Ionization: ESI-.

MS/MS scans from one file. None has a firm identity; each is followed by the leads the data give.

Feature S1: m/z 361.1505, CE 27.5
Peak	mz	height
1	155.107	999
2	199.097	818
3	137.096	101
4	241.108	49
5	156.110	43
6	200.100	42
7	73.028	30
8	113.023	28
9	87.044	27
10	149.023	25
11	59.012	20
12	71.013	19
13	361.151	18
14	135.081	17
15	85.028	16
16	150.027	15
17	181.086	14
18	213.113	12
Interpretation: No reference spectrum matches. Tentative formulas, best first: C17H21N4O5- (score 0.08, explains 84%). Neutral losses: C6H10O5 to 199.097.

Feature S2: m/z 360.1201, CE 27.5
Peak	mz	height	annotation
1	160.039	999	C9H6NO2-
2	199.072	474	C8H11N2O4-
3	241.098	156	C14H13N2O2-
4	173.092	150	C7H13N2O3-
5	360.120	119	C17H18N3O6- (precursor)
6	155.082	110	C7H11N2O2-
7	185.035	101
8	129.102	81
9	74.023	75
10	342.109	60	C17H16N3O5- (loss of H2O)
11	186.019	59
12	112.027	54
13	142.029	54
14	161.043	49
15	298.120	38
16	198.043	35
17	141.066	31
18	83.024	25
Interpretation: Tentative composition C17H18N3O6-.

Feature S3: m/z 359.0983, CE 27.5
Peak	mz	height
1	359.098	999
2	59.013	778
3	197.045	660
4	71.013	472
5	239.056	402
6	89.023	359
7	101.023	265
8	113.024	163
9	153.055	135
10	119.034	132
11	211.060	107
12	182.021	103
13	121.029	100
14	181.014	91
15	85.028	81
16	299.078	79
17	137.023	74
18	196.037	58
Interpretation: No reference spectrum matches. No confident formula. Neutral losses: C2H4O2 to 299.078, C6H10O5 to 197.045.

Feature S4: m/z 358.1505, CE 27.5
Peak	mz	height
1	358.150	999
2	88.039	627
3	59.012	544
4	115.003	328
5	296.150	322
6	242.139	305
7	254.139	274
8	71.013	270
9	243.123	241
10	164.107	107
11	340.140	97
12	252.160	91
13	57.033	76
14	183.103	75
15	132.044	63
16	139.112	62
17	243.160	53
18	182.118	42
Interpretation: Likely formula C16H25NO8 ([M-H]-, ion C16H24NO8-).

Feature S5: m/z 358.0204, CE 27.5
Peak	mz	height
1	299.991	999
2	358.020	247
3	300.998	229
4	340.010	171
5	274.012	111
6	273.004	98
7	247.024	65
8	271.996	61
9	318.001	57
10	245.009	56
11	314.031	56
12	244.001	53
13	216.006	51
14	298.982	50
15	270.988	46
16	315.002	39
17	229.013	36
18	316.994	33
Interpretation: Reads as metal adduct ion.

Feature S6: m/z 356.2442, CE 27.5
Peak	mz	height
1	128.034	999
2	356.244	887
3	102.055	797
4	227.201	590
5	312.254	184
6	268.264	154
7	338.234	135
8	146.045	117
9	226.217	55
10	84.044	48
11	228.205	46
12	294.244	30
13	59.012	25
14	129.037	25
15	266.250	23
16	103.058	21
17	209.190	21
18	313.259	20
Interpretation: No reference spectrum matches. No confident formula. Neutral losses: H2O to 338.234, CO2 to 312.254, C5H7NO3 to 227.201.

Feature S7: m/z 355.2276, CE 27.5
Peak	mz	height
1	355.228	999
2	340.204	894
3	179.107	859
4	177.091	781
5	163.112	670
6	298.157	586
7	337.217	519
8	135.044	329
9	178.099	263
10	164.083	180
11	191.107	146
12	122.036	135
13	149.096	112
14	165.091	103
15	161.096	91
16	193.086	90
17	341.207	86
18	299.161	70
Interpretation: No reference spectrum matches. No confident formula. Neutral losses: H2O to 337.217. Small ions: 122.036 C5H4N3O-.

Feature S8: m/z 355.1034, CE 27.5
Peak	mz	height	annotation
1	175.039	999	C10H7O3-
2	193.050	864	C10H9O4-
3	160.016	689
4	134.036	519
5	178.026	283	C9H6O4-•
6	149.060	162
7	132.021	140
8	59.012	81
9	137.024	69	C7H5O3-
10	217.050	57	C12H9O4-
11	176.043	55
12	71.012	53
13	355.104	52	C16H19O9- (precursor)
14	194.053	35
15	161.019	28
16	235.059	28
17	89.023	25
18	113.023	24
Interpretation: Tentative composition C16H19O9-. The call may need more than this one scan.

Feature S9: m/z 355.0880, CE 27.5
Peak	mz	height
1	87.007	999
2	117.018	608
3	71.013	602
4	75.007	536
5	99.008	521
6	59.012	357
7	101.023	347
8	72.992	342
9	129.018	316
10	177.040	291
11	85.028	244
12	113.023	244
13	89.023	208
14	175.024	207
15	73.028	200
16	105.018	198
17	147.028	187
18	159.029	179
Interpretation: Ion formula C12H19O12-; adduct and structure open.

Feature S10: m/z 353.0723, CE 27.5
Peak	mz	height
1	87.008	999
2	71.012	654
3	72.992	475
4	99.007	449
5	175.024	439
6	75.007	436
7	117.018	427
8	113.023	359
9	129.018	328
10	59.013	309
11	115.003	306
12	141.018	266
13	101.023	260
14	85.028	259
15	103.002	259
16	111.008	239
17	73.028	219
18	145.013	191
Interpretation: Ion formula C12H17O12-; adduct and structure open.

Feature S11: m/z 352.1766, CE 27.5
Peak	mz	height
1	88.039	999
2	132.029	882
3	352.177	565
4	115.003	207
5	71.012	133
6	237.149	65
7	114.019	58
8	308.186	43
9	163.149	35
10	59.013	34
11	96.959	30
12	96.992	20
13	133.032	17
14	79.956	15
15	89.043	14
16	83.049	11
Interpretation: Tentative composition C18H26NO6-.

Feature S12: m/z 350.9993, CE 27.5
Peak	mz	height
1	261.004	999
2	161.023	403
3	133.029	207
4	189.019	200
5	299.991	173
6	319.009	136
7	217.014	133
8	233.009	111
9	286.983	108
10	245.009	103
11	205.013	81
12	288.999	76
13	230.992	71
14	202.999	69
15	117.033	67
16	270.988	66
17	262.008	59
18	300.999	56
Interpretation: Likely formula C14H8O11 ([M-H]-, ion C14H7O11-).

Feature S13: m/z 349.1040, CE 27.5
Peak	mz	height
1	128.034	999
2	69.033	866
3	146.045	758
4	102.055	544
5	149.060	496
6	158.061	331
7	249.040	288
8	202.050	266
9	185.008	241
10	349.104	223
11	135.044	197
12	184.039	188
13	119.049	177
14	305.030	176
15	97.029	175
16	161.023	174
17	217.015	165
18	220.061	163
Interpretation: Likely formula C16H18N2O7 ([M-H]-, ion C16H17N2O7-).

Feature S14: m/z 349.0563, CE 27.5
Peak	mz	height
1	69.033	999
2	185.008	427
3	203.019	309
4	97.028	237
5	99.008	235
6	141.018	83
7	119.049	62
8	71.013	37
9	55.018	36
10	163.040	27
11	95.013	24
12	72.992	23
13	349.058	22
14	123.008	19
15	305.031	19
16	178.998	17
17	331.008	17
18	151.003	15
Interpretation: Likely formula C16H14O9 ([M-H]-, ion C16H13O9-).

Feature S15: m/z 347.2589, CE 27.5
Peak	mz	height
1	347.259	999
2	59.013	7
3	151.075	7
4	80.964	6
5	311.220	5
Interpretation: Tentative composition C22H35O3-.

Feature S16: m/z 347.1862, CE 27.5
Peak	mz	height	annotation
1	137.096	999
2	347.186	984	C20H27O5- (precursor)
3	149.096	882	C10H13O-
4	167.107	686	C10H15O2-
5	165.091	274	C10H13O2-
6	135.081	223	C9H11O-
7	303.197	223	C19H27O3- (loss of CO2)
8	123.080	98
9	69.033	96
10	203.143	84	C14H19O-
11	153.091	75
12	121.065	59
13	83.049	54
14	273.187	52	C18H25O2- (loss of C2H2O3)
15	99.007	50
16	151.112	49	C10H15O-
17	138.100	46
18	285.186	46	C19H25O2- (loss of CH2O3)
Interpretation: Likely formula C20H28O5 ([M-H]-, ion C20H27O5-).

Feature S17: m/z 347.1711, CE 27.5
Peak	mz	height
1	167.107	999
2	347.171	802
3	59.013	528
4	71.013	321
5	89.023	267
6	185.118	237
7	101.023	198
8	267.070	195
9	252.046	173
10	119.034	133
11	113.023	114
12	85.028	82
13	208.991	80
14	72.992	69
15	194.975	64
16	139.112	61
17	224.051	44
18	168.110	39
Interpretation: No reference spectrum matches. No confident formula. Neutral losses: C6H10O5 to 185.118, C6H12O6 to 167.107.

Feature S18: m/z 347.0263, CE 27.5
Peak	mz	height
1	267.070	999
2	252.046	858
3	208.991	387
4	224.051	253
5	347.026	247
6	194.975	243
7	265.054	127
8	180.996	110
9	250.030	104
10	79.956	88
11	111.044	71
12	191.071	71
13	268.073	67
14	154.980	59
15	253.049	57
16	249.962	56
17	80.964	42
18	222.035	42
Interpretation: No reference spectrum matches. Tentative formulas, best first: C13H15O7S2- (score 0.57, explains 67%). Top candidate: [M-H]- of C13H16O7S2. Under C13H15O7S2-: assigned ions: 267.070 C13H15O4S-, 265.054 C13H13O4S-, 208.991 C9H5O4S-, 191.071 C11H11O3-, 180.996 C8H5O3S-. Neutral losses: SO3 to 267.070.

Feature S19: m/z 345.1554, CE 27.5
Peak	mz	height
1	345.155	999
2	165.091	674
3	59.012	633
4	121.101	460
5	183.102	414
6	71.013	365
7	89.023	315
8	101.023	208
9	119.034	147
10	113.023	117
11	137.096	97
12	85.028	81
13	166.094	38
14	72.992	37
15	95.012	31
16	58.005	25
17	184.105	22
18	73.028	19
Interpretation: Tentative composition C16H25O8-. The call may need more than this one scan.

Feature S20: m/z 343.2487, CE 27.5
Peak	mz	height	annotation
1	343.249	999	C19H35O5- (precursor)
2	201.113	481	C10H17O4-
3	171.102	239	C9H15O3-
4	127.112	93
5	139.112	70
6	125.096	63
7	311.223	57	C18H31O4- (loss of CH4O)
8	59.013	42
9	275.202	37	C18H27O2- (loss of CH8O3)
10	293.212	34	C18H29O3- (loss of CH6O2)
11	165.091	33	C10H13O2-
12	155.107	29	C9H15O2-
13	199.097	29	C10H15O4-
14	137.096	21	C9H13O-
15	202.116	20
16	183.103	15
17	58.005	12
18	121.101	11
Interpretation: Likely formula C19H36O5 ([M-H]-, ion C19H35O5-). Likely class: Fatty Acyls.
Possible structures for C19H36O5 [M-H]- (probability): 0.06 CCCCCC=CC(OC)C(O)C(O)CCCCCCCC(=O)O (in silico); 0.94 none of these

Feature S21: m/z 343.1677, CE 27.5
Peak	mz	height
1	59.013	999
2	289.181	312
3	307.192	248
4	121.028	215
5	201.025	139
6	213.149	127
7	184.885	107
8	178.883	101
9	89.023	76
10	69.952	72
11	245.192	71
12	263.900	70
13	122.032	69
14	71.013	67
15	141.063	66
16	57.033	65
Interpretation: Ion formula C18H28ClO4-; adduct and structure open.

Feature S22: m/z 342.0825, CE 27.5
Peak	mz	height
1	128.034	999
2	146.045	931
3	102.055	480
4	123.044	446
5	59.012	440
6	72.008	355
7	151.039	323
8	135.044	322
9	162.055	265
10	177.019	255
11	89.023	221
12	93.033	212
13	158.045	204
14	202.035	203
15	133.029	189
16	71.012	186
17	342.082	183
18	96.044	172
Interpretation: Likely formula C14H17NO9 ([M-H]-, ion C14H16NO9-).

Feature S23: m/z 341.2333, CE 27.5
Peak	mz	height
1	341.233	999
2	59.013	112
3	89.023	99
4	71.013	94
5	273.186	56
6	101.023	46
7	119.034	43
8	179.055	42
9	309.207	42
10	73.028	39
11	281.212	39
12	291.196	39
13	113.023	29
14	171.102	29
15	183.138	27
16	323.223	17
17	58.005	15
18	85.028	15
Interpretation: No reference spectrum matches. No confident formula. Neutral losses: H2O to 323.223, CH4O to 309.207, C2H4O2 to 281.212.

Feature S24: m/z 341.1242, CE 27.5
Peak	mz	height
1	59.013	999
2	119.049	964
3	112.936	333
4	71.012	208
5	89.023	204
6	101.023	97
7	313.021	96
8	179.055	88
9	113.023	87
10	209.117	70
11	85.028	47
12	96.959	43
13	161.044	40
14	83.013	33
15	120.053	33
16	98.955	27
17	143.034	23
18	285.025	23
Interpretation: Tentative composition C16H21O8-. The call may need more than this one scan.

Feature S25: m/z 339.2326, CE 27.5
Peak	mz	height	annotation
1	163.112	999	C11H15O-
2	339.233	480	C23H31O2- (precursor)
3	164.115	55
4	70.999	12
Interpretation: Likely 2,2`-Methylenebis(6-tert-butyl-p-cresol), Cc1cc(Cc2cc(C)cc(C(C)(C)C)c2O)c(O)c(C(C)(C)C)c1 or a close isomer (C23H32O2, [M-H]-). Likely class: Benzene and substituted derivatives.
Possible structures for C23H32O2 [M-H]- (probability): 0.48 2,2`-Methylenebis(6-tert-butyl-p-cresol), Cc1cc(Cc2cc(C)cc(C(C)(C)C)c2O)c(O)c(C(C)(C)C)c1; 0.03 2-[(2-hydroxy-5-pentylphenyl)methyl]-4-pentylphenol, CCCCCc1ccc(O)c(Cc2cc(CCCCC)ccc2O)c1; 0.03 2-[(2-hydroxy-3-pentylphenyl)methyl]-6-pentylphenol, CCCCCc1cccc(Cc2cccc(CCCCC)c2O)c1O; 0.46 none of these
